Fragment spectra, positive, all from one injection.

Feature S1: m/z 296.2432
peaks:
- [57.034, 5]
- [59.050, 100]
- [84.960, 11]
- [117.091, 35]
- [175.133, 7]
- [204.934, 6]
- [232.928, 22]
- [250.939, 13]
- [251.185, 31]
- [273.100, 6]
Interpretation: Mass differences fit C2H7N to 251.185. C14H34NO5+; most likely C14H30O5 as [M+NH4]+. No structure assigned. (p = 0.75). Eluted at 2.4 min.
Chance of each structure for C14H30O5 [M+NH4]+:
  CCOCC(C)OCC(C)OCC(C)OCC(C)O, p=39%
  2-[2-[2-(2-ethoxypropoxy)propoxy]propoxy]propan-1-ol, CCOC(C)COC(C)COC(C)COC(C)CO, p=23%
  other, p=38%

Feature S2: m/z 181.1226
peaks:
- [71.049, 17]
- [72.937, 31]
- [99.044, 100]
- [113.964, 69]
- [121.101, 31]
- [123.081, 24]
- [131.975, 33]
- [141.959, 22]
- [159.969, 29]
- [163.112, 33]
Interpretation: Mass differences fit H2O to 163.112, C2H4O2 to 121.101. C11H17O2+; most likely C11H16O2 as [M+H]+. No structure assigned. (p = 0.86). Eluted at 2.4 min.

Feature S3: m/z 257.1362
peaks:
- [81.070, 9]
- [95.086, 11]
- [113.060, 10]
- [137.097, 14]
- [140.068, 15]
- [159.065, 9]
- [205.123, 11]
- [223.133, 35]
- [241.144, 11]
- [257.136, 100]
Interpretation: Tentative composition C11H22NaO5+. Another ion of the same compound would help confirm this. Eluted at 2.6 min.

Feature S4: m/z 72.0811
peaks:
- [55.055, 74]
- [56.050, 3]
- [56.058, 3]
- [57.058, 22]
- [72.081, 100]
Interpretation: Mass differences fit NH3 to 55.055. Ion formula C4H10N+; adduct and structure open. (p = 1.00). Eluted at 2.4 min.

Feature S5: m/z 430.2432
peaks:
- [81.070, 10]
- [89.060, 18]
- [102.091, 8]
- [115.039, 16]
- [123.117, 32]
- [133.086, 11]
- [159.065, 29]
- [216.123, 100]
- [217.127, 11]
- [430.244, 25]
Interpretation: [M+H]+ of C21H35NO8, probably COC(=O)CCC(=O)OCCN1C(C)(C)CC(OC(=O)CCC(=O)OC)CC1(C)C. Likely class: Carboxylic acids and derivatives. (p = 0.77). Eluted at 2.6 min.
Chance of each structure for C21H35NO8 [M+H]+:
  COC(=O)CCC(=O)OCCN1C(C)(C)CC(OC(=O)CCC(=O)OC)CC1(C)C, p=77%
  other, p=23%

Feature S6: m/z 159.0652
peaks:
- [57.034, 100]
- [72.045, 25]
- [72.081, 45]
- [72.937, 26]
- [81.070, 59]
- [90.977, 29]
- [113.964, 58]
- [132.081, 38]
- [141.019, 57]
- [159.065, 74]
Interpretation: C7H11O4+; most likely C7H10O4 as [M+H]+. No structure assigned. Some main peaks are unassigned, so the spectrum may be mixed. Eluted at 2.5 min.

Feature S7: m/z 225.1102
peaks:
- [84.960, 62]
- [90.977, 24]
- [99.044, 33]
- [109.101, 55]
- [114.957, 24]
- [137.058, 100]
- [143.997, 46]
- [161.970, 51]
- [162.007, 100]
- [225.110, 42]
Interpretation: Tentative composition C10H18NaO4+. The call may need more than this one scan. Eluted at 2.3 min.

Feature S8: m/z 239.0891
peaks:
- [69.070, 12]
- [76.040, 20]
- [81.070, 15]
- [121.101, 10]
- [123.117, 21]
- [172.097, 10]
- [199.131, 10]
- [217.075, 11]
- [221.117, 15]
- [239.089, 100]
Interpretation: Ion formula C10H16NaO5+; adduct and structure open. Another ion of the same compound would help confirm this. Eluted at 2.3 min.

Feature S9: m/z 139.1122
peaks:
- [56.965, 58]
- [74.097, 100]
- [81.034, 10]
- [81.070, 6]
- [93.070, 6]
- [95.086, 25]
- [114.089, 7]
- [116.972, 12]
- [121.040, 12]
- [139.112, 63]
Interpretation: Tentative composition C9H15O+. Some main peaks are unassigned, so the spectrum may be mixed. Eluted at 2.6 min.

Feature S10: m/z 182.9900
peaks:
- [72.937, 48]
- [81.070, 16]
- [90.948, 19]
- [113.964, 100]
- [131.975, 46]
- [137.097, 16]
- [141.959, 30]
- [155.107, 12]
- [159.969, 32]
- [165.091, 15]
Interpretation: Reads as inorganic or metal-containing ion. (p = 0.80). Eluted at 2.4 min.

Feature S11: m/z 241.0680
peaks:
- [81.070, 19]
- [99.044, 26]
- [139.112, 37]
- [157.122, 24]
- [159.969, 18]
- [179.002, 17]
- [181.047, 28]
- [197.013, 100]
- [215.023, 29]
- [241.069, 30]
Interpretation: Mass differences fit C2H4O2 to 181.047. Tentative composition C9H14NaO6+. This scan alone may not settle the call. Some main peaks are unassigned, so the spectrum may be mixed. Eluted at 2.5 min.

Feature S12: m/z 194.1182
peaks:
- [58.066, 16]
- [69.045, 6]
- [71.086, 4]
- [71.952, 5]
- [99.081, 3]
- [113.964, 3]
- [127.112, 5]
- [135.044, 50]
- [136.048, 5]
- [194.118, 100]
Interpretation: Mass differences fit C3H9N to 135.044. C11H16NO2+; most likely C11H16NO2 as [M]+. No structure assigned. (p = 0.82). Eluted at 2.3 min.
Chance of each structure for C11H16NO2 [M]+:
  (4-carboxyphenyl)methyl-trimethylazanium, C[N+](C)(C)Cc1ccc(C(=O)O)cc1, p=52%
  (3-carboxyphenyl)methyl-trimethylazanium, C[N+](C)(C)Cc1cccc(C(=O)O)c1, p=6%
  other, p=42%

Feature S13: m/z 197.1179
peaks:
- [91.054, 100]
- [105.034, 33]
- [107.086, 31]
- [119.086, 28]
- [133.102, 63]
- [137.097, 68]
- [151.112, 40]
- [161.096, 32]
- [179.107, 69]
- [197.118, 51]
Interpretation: Mass differences fit H2O to 179.107, CH2O2 to 151.112, C2H4O2 to 137.097, CH2O2 + H2O to 133.102. C11H17O3+; most likely C11H16O3 as [M+H]+. No structure assigned. (p = 0.71). Eluted at 2.3 min.

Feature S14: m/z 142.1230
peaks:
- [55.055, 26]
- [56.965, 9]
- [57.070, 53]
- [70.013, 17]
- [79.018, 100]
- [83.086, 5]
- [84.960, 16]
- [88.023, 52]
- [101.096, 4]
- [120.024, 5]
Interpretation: Ion formula C8H16NO+; adduct and structure open. Another ion of the same compound would help confirm this. Some main peaks are unassigned, so the spectrum may be mixed. Eluted at 2.4 min.

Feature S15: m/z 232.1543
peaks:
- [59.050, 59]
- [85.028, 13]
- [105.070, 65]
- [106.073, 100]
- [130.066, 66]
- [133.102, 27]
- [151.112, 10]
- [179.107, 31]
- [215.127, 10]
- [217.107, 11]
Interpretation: Mass differences fit NH3 to 215.127. Ion formula C11H22NO4+; adduct and structure open. (p = 0.93). Eluted at 2.4 min.

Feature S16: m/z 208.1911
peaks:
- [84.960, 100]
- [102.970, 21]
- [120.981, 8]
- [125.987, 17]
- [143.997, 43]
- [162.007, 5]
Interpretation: Tentative composition C10H26NO3+. The call may need more than this one scan. Some main peaks are unassigned, so the spectrum may be mixed. Eluted at 2.6 min.

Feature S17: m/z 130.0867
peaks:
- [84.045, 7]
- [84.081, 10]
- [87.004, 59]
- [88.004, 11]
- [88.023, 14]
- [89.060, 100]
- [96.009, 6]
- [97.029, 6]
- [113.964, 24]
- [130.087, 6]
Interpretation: Tentative composition C6H12NO2+. Some main peaks are unassigned, so the spectrum may be mixed. Eluted at 2.4 min.

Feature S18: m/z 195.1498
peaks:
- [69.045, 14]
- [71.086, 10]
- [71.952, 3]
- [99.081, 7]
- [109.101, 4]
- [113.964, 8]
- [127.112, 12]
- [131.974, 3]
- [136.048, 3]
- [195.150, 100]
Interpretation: Tentative composition C11H19N2O+. Likely class: Azoles. (p = 0.87). Eluted at 2.4 min.

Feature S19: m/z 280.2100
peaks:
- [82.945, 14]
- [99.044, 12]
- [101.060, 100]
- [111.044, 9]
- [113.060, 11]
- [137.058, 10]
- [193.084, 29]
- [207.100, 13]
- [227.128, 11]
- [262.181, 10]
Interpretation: No formula scored well. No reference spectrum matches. Eluted at 2.6 min.

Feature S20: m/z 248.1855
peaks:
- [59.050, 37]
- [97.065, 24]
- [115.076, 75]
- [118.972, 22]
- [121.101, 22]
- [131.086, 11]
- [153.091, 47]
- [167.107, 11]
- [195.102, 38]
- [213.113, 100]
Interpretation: Tentative composition C12H26NO4+. (p = 0.82). Eluted at 2.4 min.

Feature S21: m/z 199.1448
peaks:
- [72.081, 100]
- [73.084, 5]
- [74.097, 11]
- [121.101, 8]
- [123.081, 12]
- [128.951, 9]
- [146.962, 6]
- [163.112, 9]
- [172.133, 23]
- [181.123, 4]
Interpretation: Mass differences fit HCN to 172.133. C10H19N2O2+; most likely C10H18N2O2 as [M+H]+. No structure assigned. (p = 0.83). Eluted at 2.3 min.

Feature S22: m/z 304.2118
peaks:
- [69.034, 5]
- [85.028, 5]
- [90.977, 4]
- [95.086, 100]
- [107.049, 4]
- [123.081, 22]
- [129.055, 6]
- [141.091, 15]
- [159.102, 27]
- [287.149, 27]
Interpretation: Tentative composition C15H30NO5+. (p = 0.51). Eluted at 2.6 min.

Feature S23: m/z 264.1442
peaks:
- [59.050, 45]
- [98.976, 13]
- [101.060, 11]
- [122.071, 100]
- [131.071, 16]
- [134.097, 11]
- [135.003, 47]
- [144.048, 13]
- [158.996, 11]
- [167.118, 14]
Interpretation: Fragments with one fitting formula: 167.118 C9H15N2O+, 131.071 C6H11O3+, 122.071 C6H8N3+, 101.060 C5H9O2+, 59.050 C3H7O+. No formula scored well. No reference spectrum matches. Eluted at 2.5 min.

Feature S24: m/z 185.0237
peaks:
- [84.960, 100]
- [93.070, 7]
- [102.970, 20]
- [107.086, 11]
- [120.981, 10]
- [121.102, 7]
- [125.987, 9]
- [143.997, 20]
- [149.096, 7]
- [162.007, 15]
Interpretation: Reads as inorganic or metal-containing ion. This scan alone may not settle the call. (p = 0.78). Eluted at 2.3 min.

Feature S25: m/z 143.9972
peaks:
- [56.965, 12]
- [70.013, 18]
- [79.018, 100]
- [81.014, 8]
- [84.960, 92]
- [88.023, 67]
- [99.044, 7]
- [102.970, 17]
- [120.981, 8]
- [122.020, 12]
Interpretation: Fragments with one fitting formula: 79.018 C5H3O+. No formula scored well. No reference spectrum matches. Eluted at 2.4 min.

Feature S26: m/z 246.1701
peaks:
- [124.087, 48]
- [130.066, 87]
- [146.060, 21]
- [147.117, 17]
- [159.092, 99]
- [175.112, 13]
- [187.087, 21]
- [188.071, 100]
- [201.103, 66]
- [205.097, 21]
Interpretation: Tentative composition C12H24NO4+. Some main peaks are unassigned, so the spectrum may be mixed. Eluted at 2.6 min.

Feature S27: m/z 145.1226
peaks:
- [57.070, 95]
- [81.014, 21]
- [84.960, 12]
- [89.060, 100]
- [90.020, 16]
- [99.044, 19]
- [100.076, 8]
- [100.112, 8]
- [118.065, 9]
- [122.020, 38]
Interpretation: Mass differences fit C4H8 to 89.060. C8H17O2+; most likely C8H16O2 as [M+H]+. No structure assigned. (p = 0.86). Eluted at 2.4 min.

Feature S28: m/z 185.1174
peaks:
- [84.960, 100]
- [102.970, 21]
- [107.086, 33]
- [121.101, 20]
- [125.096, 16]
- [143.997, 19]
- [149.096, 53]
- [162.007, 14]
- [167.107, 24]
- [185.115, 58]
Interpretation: Mass differences fit H2O to 167.107, 2 H2O to 149.096, C2H4O2 to 125.096, CH2O2 + H2O to 121.101. Fragments with one fitting formula: 125.096 C8H13O+, 121.101 C9H13+, 107.086 C8H11+. No formula scored well. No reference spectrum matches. Eluted at 2.4 min.

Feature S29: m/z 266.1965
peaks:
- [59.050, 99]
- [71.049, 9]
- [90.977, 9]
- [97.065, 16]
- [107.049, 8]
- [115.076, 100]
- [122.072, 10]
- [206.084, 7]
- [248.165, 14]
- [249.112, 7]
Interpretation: Tentative composition C12H28NO5+. (p = 0.79). Eluted at 2.4 min.

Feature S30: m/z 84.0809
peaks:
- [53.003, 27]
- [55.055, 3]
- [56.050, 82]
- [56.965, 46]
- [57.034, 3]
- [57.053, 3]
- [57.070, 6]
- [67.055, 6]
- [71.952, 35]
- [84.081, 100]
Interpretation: Mass differences fit C2H4 to 56.050. Ion formula C5H10N+; adduct and structure open. Eluted at 2.3 min.

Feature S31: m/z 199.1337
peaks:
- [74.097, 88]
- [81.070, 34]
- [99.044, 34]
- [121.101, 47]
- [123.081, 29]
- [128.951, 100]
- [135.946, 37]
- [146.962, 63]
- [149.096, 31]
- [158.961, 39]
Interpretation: Tentative composition C11H19O3+. Another ion of the same compound would help confirm this. Some main peaks are unassigned, so the spectrum may be mixed. Eluted at 2.6 min.

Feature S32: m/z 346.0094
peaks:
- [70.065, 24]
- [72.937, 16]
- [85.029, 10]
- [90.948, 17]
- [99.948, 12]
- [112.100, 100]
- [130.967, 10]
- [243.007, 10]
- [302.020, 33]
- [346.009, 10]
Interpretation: Likely iron adduct ion: FeC10H14N2O8+. (p = 0.67). Eluted at 2.5 min.

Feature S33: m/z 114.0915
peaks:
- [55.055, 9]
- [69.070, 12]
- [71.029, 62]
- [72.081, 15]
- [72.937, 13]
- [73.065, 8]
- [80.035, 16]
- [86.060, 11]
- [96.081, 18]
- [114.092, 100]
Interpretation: Mass differences fit H2O to 96.081, C2H4 to 86.060, C2H2O to 72.081, CH3NO to 69.070. C6H12NO+; most likely C6H11NO as [M+H]+. No structure assigned. Eluted at 2.5 min.

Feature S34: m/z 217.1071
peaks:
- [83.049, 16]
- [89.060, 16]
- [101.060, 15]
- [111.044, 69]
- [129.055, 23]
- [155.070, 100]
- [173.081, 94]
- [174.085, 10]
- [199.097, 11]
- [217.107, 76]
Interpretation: Mass differences fit H2O to 199.097. Tentatively Lactone G (AA-DEG), O=C1CCCCC(=O)OCCOCCO1 (C10H16O5, [M+H]+). (p = 0.61). Eluted at 2.3 min.
Chance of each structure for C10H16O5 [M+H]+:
  Lactone G (AA-DEG), O=C1CCCCC(=O)OCCOCCO1, p=61%
  other, p=39%

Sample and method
Species: Mus musculus
Mass spectrometer: Q Exactive
Study design: Plasma from mice raised for 10 weeks under normal oxygen, intermittent hypoxia or intermittent hypercapnia, as a model of obstructive sleep apnea.
Sample: material: blood plasma; time: 10 weeks
Study: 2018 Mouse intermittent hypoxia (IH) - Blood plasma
